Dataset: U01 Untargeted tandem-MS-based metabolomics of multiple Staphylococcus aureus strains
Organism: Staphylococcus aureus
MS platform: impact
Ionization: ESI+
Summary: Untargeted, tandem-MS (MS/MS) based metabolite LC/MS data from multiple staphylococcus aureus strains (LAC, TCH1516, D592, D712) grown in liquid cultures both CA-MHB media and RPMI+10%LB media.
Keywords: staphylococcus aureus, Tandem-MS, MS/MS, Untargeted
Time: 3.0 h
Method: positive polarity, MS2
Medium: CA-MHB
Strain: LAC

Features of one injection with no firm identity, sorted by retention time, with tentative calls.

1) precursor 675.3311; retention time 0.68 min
675.3304=10000 precursor,659.3076=262,658.3047=1044 C27H44N7O12+,547.2904=213,546.2859=635 C22H40N7O9+,530.2631=123 C19H40N5O12+,529.2630=290,528.2764=324,511.2520=168,500.2823=179,483.2531=113,399.2395=74,382.2078=102,371.2347=91,341.2181=81,340.1830=110,286.1496=152,277.0993=101,270.1248=73 C20H16N+,269.1260=594,259.0915=202,244.1305=76,243.1312=247,242.1301=101,241.1279=950,241.0809=73,227.0998=243,226.1158=120,215.1372=195 C10H19N2O3+,209.0926=90 C10H13N2O3+,199.1080=163 C9H15N2O3+,157.1054=187,148.0589=91 C5H10NO4+,140.0816=170 C6H10N3O+,115.0843=101,112.0858=198 C5H10N3+
What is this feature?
C27H47N8O12+; most likely C27H46N8O12 as [M+H]+. No structure assigned. Confidence 0.88.
Structure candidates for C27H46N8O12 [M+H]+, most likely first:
CC(C)CC(NC(=O)C(CCC(=O)O)NC(=O)C(N)CCCN=C(N)N)C(=O)NC(CCC(=O)O)C(=O)NC(CCC(=O)O)C(=O)O: 0.16
CCC(C)C(NC(=O)C(CCC(=O)O)NC(=O)C(N)CCCNC(=N)N)C(=O)NC(CCC(=O)O)C(=O)NC(CCC(=O)O)C(=O)O (in silico): 0.05
other: 0.79

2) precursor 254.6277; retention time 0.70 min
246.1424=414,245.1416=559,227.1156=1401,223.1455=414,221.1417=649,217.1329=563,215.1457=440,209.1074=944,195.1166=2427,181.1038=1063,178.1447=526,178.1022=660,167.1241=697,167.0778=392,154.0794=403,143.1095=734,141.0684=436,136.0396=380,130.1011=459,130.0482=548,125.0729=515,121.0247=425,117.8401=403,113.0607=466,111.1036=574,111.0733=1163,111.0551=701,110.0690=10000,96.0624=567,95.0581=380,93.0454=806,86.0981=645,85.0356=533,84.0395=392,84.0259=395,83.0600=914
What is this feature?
No confident match or formula.

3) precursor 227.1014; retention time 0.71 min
210.0976=477,209.0963=942,200.1328=135,190.0100=138,188.0108=176,182.1005=1096,181.1619=240,181.0972=10000 C9H13N2O2+,181.0252=246,178.1181=134,174.1581=153,164.0638=137,154.1006=173,153.1027=668 C8H13N2O+,153.0796=309,142.1059=215,141.1539=225,141.1031=635,138.0862=161,136.0739=161,126.0730=530,125.0708=4353 C6H9N2O+,125.0303=203,114.0917=153,114.0307=170,113.9739=183,113.1087=183,110.0721=272,107.0517=167,98.0545=330,97.0659=138,96.0827=188,85.0398=194,84.0799=141,84.0440=928 C4H6NO+,83.0600=204
Best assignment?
[M+H]+ of C10H14N2O4; a weak lead is Cyclo(Pro-Glu), O=C(O)CCC1NC(=O)C2CCCN2C1=O or something close to it. Confidence 0.51.
Structure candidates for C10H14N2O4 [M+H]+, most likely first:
Cyclo(Pro-Glu), O=C(O)CCC1NC(=O)C2CCCN2C1=O: 0.51
CC(C(=O)O)N1CC(=O)N2CCCC2C1=O: 0.04
other: 0.45

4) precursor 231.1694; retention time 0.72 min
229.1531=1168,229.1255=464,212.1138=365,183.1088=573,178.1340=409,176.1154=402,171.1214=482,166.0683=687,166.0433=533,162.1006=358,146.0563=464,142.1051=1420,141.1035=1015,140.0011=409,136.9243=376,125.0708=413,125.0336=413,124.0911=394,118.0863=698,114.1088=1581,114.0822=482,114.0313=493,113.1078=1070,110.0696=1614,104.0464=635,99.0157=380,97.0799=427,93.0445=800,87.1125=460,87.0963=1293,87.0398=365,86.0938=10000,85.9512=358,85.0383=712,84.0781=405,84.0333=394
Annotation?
C11H23N2O3+; most likely C11H22N2O3 as [M+H]+. No structure assigned. Much of the strong signal is not assigned to this ion.

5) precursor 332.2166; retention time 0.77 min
280.0994=368,270.1425=322,244.1221=322,243.1325=348,220.1337=370,219.1339=2925 C9H19N2O4+,213.1582=1689 C11H21N2O2+,209.1046=461,202.1242=544,201.1225=1453 C9H17N2O3+,201.0847=1283 C8H13N2O4+,197.1249=398,187.1451=312,186.1606=911,185.1627=7651 C10H21N2O+,185.0937=465 C13H13O+,183.1091=597,175.1196=446,169.1289=417,166.0553=693,159.0906=492 C10H11N2+,157.1357=496,156.0813=433 C11H10N+,155.0785=402,136.0705=408 C3H10N3O3+,130.0502=582 C5H8NO3+,129.1010=1189 C6H13N2O+,129.0638=536 C5H9N2O2+,120.0634=1853,110.0708=1124 C5H8N3+,102.0531=961 C4H8NO2+,95.0667=322,93.0436=624 C5H5N2+,87.0964=482,86.0949=10000 C5H12N+,84.0775=356
Identity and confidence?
C15H30N3O5+; most likely C15H29N3O5 as [M+H]+. No structure assigned. Confidence 0.79.

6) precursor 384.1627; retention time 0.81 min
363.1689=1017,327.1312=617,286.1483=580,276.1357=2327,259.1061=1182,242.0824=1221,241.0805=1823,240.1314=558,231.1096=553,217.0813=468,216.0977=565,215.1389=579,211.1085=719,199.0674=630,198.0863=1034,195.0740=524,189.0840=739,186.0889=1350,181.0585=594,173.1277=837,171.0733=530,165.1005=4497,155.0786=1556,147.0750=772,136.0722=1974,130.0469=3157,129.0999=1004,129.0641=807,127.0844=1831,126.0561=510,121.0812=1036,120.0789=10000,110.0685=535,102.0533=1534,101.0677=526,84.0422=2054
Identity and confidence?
Low-mass fragments fit 147.0750 C5H11N2O3+, 102.0533 C4H8NO2+.

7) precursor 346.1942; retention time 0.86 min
262.1373=1483 C10H20N3O5+,245.1115=285,229.1168=515 C10H17N2O4+,227.1042=307,217.1531=753 C10H21N2O3+,211.1058=214,209.0892=253,202.1245=1089,201.1217=10000 C9H17N2O3+,199.1075=533 C9H15N2O3+,197.0889=371,185.0551=364,184.1128=1249,183.1112=9619 C9H15N2O2+,174.1273=184,173.1278=1181 C8H17N2O2+,157.0982=299,156.1006=3391 C8H14NO2+,155.1158=804 C8H15N2O+,152.1044=278,147.1114=866 C6H15N2O2+,142.1219=213,139.0922=249,138.0893=2362 C8H12NO+,130.0845=1170 C6H12NO2+,130.0480=209,129.1001=906,128.1042=253,127.0834=377,118.0834=648,110.0938=310,102.0531=2512 C4H8NO2+,101.0681=206,86.0940=355,84.0792=284,84.0425=956
Which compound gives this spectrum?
C15H28N3O6+; most likely C15H27N3O6 as [M+H]+. No structure assigned. Confidence 0.85.
Structure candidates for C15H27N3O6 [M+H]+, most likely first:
Glu-Val-Val, CC(C)C(NC(=O)C(NC(=O)C(N)CCC(=O)O)C(C)C)C(=O)O: 0.47
other: 0.53

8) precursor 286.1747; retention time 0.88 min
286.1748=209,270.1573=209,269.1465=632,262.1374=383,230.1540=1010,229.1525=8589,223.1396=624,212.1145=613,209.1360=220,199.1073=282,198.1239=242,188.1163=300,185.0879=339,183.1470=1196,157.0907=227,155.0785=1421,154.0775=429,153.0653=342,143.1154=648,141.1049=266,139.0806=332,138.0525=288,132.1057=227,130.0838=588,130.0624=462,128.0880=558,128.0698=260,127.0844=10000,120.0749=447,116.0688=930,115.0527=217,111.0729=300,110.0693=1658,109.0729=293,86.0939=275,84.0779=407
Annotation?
Composition C13H24N3O4+; not identified further. This scan alone may not settle the call.

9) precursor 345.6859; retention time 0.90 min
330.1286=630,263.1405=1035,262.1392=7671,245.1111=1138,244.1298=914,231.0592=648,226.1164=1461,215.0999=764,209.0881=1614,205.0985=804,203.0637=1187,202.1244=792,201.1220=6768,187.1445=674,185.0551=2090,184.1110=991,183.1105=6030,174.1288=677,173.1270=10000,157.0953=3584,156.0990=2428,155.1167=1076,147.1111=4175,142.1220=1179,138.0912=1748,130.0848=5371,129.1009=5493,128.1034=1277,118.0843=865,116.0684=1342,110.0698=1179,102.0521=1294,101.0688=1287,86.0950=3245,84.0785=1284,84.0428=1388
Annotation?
Low-mass fragments fit 118.0843 C5H12NO2+, 86.0950 C5H12N+. Often a marker: 86.0950 (leucine or isoleucine immonium); isomers are possible.

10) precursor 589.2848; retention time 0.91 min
589.2760=314 precursor,403.1819=710,385.1720=1320,384.1863=1007,375.1871=841,358.1699=608,357.1773=784 C15H25N4O6+,356.1911=381,340.1510=410 C15H22N3O6+,339.1621=387,304.1145=1740,303.1294=2463,299.1219=341,287.1075=375,286.1750=749 C13H24N3O4+,286.1026=4082 C11H16N3O6+,285.1181=3503,276.1194=406,275.1346=456 C10H19N4O5+,268.0919=1256 C11H14N3O5+,259.1039=547,258.1075=579 C10H16N3O5+,257.1191=447,244.1272=621 C10H18N3O4+,240.0967=328,203.1008=370,203.0653=684,202.0813=2126 C7H12N3O4+,201.1217=363,200.0547=516,199.0693=359,198.0856=356,188.1097=886,187.1060=10000 C8H15N2O3+,173.1260=320,105.0643=516 C3H9N2O2+
Which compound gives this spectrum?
Ion formula probably C24H41N6O11+. Confidence 0.55.

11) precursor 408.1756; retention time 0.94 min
408.1762=214 precursor,266.1496=128,264.1698=112,247.1181=203,246.1144=1018,245.1114=10000 C10H17N2O5+,234.1315=102,233.1248=336,227.1021=230,217.1332=266,199.1037=153,181.0588=110,173.1243=166,172.1162=140,149.0651=121,148.0585=486 C5H10NO4+,147.0441=213,137.0772=260,136.0737=3193 C8H10NO+,130.0501=168,129.0991=250,120.0764=134,119.0474=418,116.0665=177,110.0691=258,102.0510=151,98.0572=108,91.0515=113
Identity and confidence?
[M+H]+ of C19H25N3O7; probably Tyr-Pro-Glu, NC(Cc1ccc(O)cc1)C(=O)N1CCCC1C(=O)NC(CCC(=O)O)C(=O)O or a near isomer. Class: Polypeptides. Confidence 0.75.
Structure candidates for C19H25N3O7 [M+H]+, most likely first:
Tyr-Pro-Glu, NC(Cc1ccc(O)cc1)C(=O)N1CCCC1C(=O)NC(CCC(=O)O)C(=O)O: 0.75
other: 0.25

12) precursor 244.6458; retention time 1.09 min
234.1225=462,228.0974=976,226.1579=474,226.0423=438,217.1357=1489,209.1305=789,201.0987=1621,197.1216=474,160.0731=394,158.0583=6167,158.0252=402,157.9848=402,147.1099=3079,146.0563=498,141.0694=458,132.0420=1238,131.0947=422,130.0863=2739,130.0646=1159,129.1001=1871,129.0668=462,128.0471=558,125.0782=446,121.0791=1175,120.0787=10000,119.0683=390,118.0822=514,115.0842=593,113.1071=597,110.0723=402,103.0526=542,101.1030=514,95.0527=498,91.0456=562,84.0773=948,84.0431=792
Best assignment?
Not annotated.

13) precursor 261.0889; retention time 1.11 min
244.1654=3223,214.0907=504,213.0859=9541 C9H13N2O4+,197.0769=616,195.0760=2441 C9H11N2O3+,168.0699=794,167.0800=9644 C8H11N2O2+,157.1343=509,150.0580=1820 C5H12NO2S+,149.0671=602,147.1130=1236 C6H15N2O2+,140.0659=709,139.0856=1531 C7H11N2O+,135.0335=531,134.0320=1089,133.0295=10000,130.0848=776 C6H12NO2+,130.0485=3408 C5H8NO3+,129.0982=937,125.0656=696,123.0597=794,122.0585=1981 C7H8NO+,122.0382=736,121.0234=571 C2H5N2O4+,120.0774=696,111.0544=518 C5H7N2O+,110.0684=1763,105.0560=745,104.0506=5728,102.0518=776,102.0350=513,95.0592=594 C5H7N2+,94.0650=1727 C6H8N+,86.0962=844 C5H12N+,85.0261=602,84.0428=6968 C4H6NO+
Which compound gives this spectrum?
C10H17N2O4S+; most likely C10H16N2O4S as [M+H]+. No structure assigned. Confidence 0.82.
Structure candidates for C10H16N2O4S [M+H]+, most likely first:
PyroGlu-Met, CSCCC(NC(=O)C1CCC(=O)N1)C(=O)O: 0.37
other: 0.63

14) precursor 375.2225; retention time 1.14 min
312.1902=833 C15H26N3O4+,245.0737=1026 C9H13N2O6+,244.1279=1453 C10H18N3O4+,243.1317=1733 C11H19N2O4+,233.0940=2059,229.1524=903 C11H21N2O3+,225.1228=774 C11H17N2O3+,218.0829=865,217.0809=10000 C8H13N2O5+,205.1175=1093 C8H17N2O4+,201.1184=1048,199.1804=718 C11H23N2O+,199.0691=2266 C8H11N2O4+,197.1281=4521 C10H17N2O2+,188.0658=1100 C6H10N3O4+,185.0913=3716 C8H13N2O3+,185.0560=901 C7H9N2O4+,183.0458=882,182.0445=5073 C8H8NO4+,181.0607=1367 C8H9N2O3+,171.1104=2576 C8H15N2O2+,167.0811=4189 C8H11N2O2+,157.0954=2671 C7H13N2O2+,157.0605=1149 C6H9N2O3+,154.0499=1125 C7H8NO3+,143.1173=1333 C7H15N2O+,140.0702=985 C7H10NO2+,133.0605=750 C4H9N2O3+,132.0976=2051,130.0499=1255 C5H8NO3+,129.1008=6016 C6H13N2O+,122.0561=757,116.0680=2111,102.0527=6006,86.0947=2246 C5H12N+,84.0418=1483
Identity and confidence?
C16H31N4O6+; most likely C16H30N4O6 as [M+H]+. No structure assigned. Confidence 0.77.

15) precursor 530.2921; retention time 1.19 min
530.2902=1824 precursor,513.2673=875 C22H37N6O8+,417.2151=856,400.1797=1111 C16H26N5O7+,385.2078=1508 C17H29N4O6+,384.2241=2297 C17H30N5O5+,360.1891=906,343.1611=1021,339.2023=1454,286.1682=848 C8H24N5O6+,272.1209=881,271.1845=948,271.1387=2468,270.1783=3472,262.1217=1014,261.1182=10000 C9H17N4O5+,245.0955=1244,244.1287=2039,244.0912=9854,243.1101=1221,227.0645=6992,226.1150=1196,226.0800=2340 C9H12N3O4+,225.1553=1046 C7H21N4O4+,216.0985=1857,214.1163=1501,202.0791=3628,199.0699=1699,185.0547=2588,172.1163=958,171.1114=5830 C8H15N2O2+,157.0956=3284 C7H13N2O2+,147.0739=5112,133.0583=2045,130.0477=1730,129.1007=1840 C6H13N2O+
Which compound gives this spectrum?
[M+H]+ of C22H39N7O8; a weak lead is CCC(C)C(N)C(=O)NCC(=O)NC(C(=O)NC(CC(N)=O)C(=O)NC(CCC(N)=O)C(=O)O)C(C)C or something close to it. Confidence 0.51.
Structure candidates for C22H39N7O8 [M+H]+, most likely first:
CCC(C)C(N)C(=O)NCC(=O)NC(C(=O)NC(CC(N)=O)C(=O)NC(CCC(N)=O)C(=O)O)C(C)C: 0.14
CC(C)CC(N)C(=O)NCC(=O)NC(C(=O)NC(CC(N)=O)C(=O)NC(CCC(N)=O)C(=O)O)C(C)C (in silico): 0.03
other: 0.83

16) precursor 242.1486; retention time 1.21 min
227.1173=241,225.1205=518 C11H17N2O3+,199.1328=330,198.1308=2664,197.1281=10000 C10H17N2O2+,196.1398=321,170.1371=355,170.0780=246,169.1338=2021 C9H17N2O+,152.1039=2292,151.1217=609 C9H15N2+,151.0951=439,147.1113=446 C6H15N2O2+,142.1067=614,141.1000=2993,130.1056=341,130.0820=536,129.1222=234,129.0633=1046,124.0732=225,121.0247=311,120.0776=623,120.0389=282,114.1064=239,113.1056=850 C6H13N2+,113.0342=434 C4H5N2O2+,112.0143=225,110.0667=1605,102.0743=223,101.0679=255,98.0419=225,95.0592=246,87.0964=448,86.0951=1431 C5H12N+,84.0793=321,84.0416=2069
Which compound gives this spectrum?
C11H20N3O3+; most likely C11H19N3O3 as [M+H]+. No structure assigned. Class: Carboxylic acids and derivatives. This scan alone may not settle the call. Confidence 0.73.
Structure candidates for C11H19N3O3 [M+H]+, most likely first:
CC(C)CC1NC(=O)C(CCC(N)=O)NC1=O: 0.30
other: 0.70
